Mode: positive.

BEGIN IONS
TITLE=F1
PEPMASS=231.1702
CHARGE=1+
55.0541 202 C4H7+
69.0698 97 C5H9+
70.0651 47 C4H8N+
72.0807 999 C4H10N+
86.0964 875 C5H12N+
END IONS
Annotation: Tentatively ValylIsoleucine, CCC(C)C(NC(=O)C(N)C(C)C)C(=O)O or a related isomer (C11H22N2O3, [M+H]+). Confidence 0.55. RT 5.0 min. Energy setting: 50.

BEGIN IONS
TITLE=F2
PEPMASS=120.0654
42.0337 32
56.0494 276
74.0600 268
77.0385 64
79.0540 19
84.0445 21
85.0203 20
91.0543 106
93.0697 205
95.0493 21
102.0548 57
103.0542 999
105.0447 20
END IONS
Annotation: Ion formula C4H10NO3+; adduct and structure open. RT 5.0 min. Energy setting: 50.

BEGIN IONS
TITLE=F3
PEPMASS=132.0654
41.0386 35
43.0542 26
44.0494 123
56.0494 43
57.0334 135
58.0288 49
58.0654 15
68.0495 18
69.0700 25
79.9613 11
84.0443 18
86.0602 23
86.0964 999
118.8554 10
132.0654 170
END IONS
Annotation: Ion formula C5H10NO3+; adduct and structure open. Some main peaks are unassigned, so the spectrum may be mixed. The spectrum may be mixed. RT 5.0 min. Energy setting: 50.

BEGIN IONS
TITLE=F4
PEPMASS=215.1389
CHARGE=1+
57.0335 19
70.0650 999 C4H8N+
72.0807 14
84.0441 22
132.0652 40 C5H10NO3+ loss of C5H9N
215.1396 27 C10H19N2O3+ precursor
END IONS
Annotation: [M+H]+ of C10H18N2O3; probably H-Pro-Val-OH, CC(C)C(NC(=O)C1CCCN1)C(=O)O or a near isomer. Class: Carboxylic acids and derivatives. Confidence 0.78. RT 5.0 min. Energy setting: 50.
Candidates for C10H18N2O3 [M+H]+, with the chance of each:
78% H-Pro-Val-OH, CC(C)C(NC(=O)C1CCCN1)C(=O)O
22% not listed

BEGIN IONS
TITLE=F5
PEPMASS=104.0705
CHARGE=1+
56.0494 999 C3H6N+ loss of CH4O2
58.0652 163 C3H8N+ loss of CH2O2
61.0106 711
74.0604 50 C3H8NO+ loss of CH2O
104.0704 69 C4H10NO2+ precursor
END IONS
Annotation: Likely formula C4H9NO2 ([M+H]+, ion C4H10NO2+). Confidence 0.86. RT 5.0 min. Energy setting: 50.
Candidates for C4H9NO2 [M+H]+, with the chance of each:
11% (3-aminooxetan-3-yl)methanol, NC1(CO)COC1
89% not listed

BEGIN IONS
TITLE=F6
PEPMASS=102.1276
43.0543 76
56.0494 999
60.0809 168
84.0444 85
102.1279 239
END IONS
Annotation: Likely formula C6H15N ([M+H]+, ion C6H16N+). The spectrum may be mixed. RT 5.0 min. Energy setting: 50.

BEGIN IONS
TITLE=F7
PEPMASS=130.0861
41.0386 31
47.9811 24
48.9145 27
56.0496 141 C3H6N+ loss of C3H6O2
84.0443 999 C4H6NO+ loss of C2H6O
84.0807 996 C5H10N+ loss of CH2O2
130.0862 217 C6H12NO2+ precursor
END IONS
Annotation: Tentatively Pipecolic acid, O=C(O)C1CCCCN1 (C6H11NO2, [M+H]+). Class: Carboxylic acids and derivatives. Confidence 0.70. The spectrum may be mixed. RT 5.0 min. Energy setting: 50.
Candidates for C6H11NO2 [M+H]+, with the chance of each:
70% Pipecolic acid, O=C(O)C1CCCCN1
30% not listed

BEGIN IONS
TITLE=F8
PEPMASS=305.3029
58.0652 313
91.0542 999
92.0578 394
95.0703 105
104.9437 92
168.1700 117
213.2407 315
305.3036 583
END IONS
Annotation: [M]+ of C21H38N: Benzododecinium, CCCCCCCCCCCC[N+](C)(C)Cc1ccccc1, or an isomer much like it. Class: Benzene and substituted derivatives. What was isolated is the M+1 isotope of that ion. Confidence 0.91. RT 5.0 min. Energy setting: 50.

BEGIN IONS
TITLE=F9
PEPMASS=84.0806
41.0385 52 C3H5+ loss of C2H5N
56.0494 301 C3H6N+ loss of C2H4
63.9976 47
84.0807 999 C5H10N+ precursor
END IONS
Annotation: Likely formula C5H9N ([M+H]+, ion C5H10N+). Confidence 0.80. RT 5.0 min. Energy setting: 50.

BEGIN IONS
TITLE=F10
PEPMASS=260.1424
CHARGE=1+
51.9806 224
84.0810 999 C5H10N+
139.0865 610 C7H11N2O+
195.1129 606 C10H15N2O2+ loss of CH7NS
198.8339 271
243.1168 468 C11H19N2O2S+ loss of NH3
243.8002 262
END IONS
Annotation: Ion formula C11H22N3O2S+; adduct and structure open. A better scan would help confirm this. Confidence 0.91. RT 5.0 min. Energy setting: 50.

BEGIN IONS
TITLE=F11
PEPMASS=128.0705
55.0541 250 C4H7+ loss of C2H3NO2
70.0651 636 C4H8N+ loss of C2H2O2
82.0651 999 C5H8N+ loss of CH2O2
86.0600 229 C4H8NO+ loss of C2H2O
100.0759 799 C5H10NO+ loss of CO
128.0706 492 C6H10NO2+ precursor
END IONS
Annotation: Likely formula C6H9NO2 ([M+H]+, ion C6H10NO2+). Confidence 0.84. RT 5.0 min. Energy setting: 50.

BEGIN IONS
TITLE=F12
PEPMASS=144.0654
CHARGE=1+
55.0540 145 C4H7+ loss of C2H3NO3
55.8923 104
70.0650 507 C4H8N+ loss of C2H2O3
98.0600 590 C5H8NO+ loss of CH2O2
98.0964 999
144.0654 135 C6H10NO3+ precursor
END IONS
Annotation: Likely formula C6H9NO3 ([M+H]+, ion C6H10NO3+). Confidence 0.89. RT 5.0 min. Energy setting: 50.
Candidates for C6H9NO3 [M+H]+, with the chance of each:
8% O=C1CCCC(C(=O)O)N1
5% [(2R)-1-methyl-5-oxopyrrolidin-2-yl] formate, CN1C(=O)CCC1OC=O
4% 4-methyl-5-oxopyrrolidine-2-carboxylic acid, CC1CC(C(=O)O)NC1=O
3% 1-formylpyrrolidine-2-carboxylic acid, O=CN1CCCC1C(=O)O
80% not listed

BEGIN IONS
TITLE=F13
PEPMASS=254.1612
70.0651 256 C4H8N+
84.0809 63 C5H10N+
98.0600 172 C5H8NO+
125.0709 249 C6H9N2O+
154.0732 33
167.1182 219 C9H15N2O+ loss of C2H5N3O
194.1284 63 C10H16N3O+ loss of CH4N2O
195.1129 999 C10H15N2O2+ loss of CH5N3
209.1281 167
237.1366 40
254.1610 146 C11H20N5O2+ precursor
END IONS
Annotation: Tentatively Verpacamide A, NC(N)=NCCCC1NC(=O)C2CCCN2C1=O or a related isomer (C11H19N5O2, [M+H]+). Confidence 0.58. RT 5.0 min. Energy setting: 50.
Candidates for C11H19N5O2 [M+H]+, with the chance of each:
58% Verpacamide A, NC(N)=NCCCC1NC(=O)C2CCCN2C1=O
42% not listed

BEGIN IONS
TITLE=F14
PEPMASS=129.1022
57.9407 139
84.0443 293 C4H6NO+ loss of C2H7N
84.0808 999 C5H10N+ loss of CH3NO
129.1030 145 C6H13N2O+ precursor
END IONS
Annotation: Likely formula C6H12N2O ([M+H]+, ion C6H13N2O+). Confidence 0.83. RT 5.0 min. Energy setting: 50.
Candidates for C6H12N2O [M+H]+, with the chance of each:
25% NC1CCCCNC1=O
75% not listed

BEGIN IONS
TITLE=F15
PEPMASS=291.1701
70.0652 177 C4H8N+
98.0600 154 C5H8NO+
98.0963 999 C6H12N+
213.9421 92
END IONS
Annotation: Tentatively ethyl piperidinoacetylaminobenzoate, CCOC(=O)c1ccc(NC(=O)CN2CCCCC2)cc1 or a related isomer (C16H22N2O3, [M+H]+). Class: Benzene and substituted derivatives. Confidence 0.52. The spectrum may be mixed. RT 5.0 min. Energy setting: 50.
Candidates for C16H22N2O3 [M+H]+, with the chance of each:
38% ethyl piperidinoacetylaminobenzoate, CCOC(=O)c1ccc(NC(=O)CN2CCCCC2)cc1
5% CN1CCCCC1C(=O)NC(Cc1ccccc1)C(=O)O
57% not listed

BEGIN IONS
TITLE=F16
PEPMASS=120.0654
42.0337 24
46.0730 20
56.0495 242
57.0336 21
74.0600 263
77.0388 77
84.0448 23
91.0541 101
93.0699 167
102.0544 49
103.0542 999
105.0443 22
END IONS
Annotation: Ion formula C4H10NO3+; adduct and structure open. RT 5.1 min. Energy setting: 50.

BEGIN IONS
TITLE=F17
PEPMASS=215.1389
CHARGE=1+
70.0651 999 C4H8N+
72.0810 27
84.0443 22
132.0661 33
207.1232 15
215.1389 24 C10H19N2O3+ precursor
END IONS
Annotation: [M+H]+ of C10H18N2O3; probably H-Pro-Val-OH, CC(C)C(NC(=O)C1CCCN1)C(=O)O or a near isomer. Confidence 0.78. RT 5.1 min. Energy setting: 50.
Candidates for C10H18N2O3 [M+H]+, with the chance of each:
78% H-Pro-Val-OH, CC(C)C(NC(=O)C1CCCN1)C(=O)O
22% not listed

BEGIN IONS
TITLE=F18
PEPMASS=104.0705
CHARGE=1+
45.0335 60 C2H5O+ loss of C2H5NO
48.9512 61
52.0468 43
56.0494 999 C3H6N+ loss of CH4O2
57.0334 60 C3H5O+ loss of CH5NO
58.0652 91 C3H8N+ loss of CH2O2
61.0106 695
74.0601 63 C3H8NO+ loss of CH2O
87.0441 53 C4H7O2+ loss of NH3
104.0701 87 C4H10NO2+ precursor
END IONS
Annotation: Likely formula C4H9NO2 ([M+H]+, ion C4H10NO2+). Confidence 0.86. RT 5.1 min. Energy setting: 50.
Candidates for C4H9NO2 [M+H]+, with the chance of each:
11% (3-aminooxetan-3-yl)methanol, NC1(CO)COC1
89% not listed

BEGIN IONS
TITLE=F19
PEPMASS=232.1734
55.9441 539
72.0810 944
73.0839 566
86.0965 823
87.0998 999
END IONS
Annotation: Ion formula C11H23N2O3+; adduct and structure open. What was isolated is the M+1 isotope of that ion. RT 5.1 min. Energy setting: 50.

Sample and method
Sample origin: Escherichia coli
Mass spectrometer: Thermo Orbitrap Exploris 240
Sample: strain: clinical isolate; material: culture supernatant; time: 4 h; dose: 4x MIC
Project: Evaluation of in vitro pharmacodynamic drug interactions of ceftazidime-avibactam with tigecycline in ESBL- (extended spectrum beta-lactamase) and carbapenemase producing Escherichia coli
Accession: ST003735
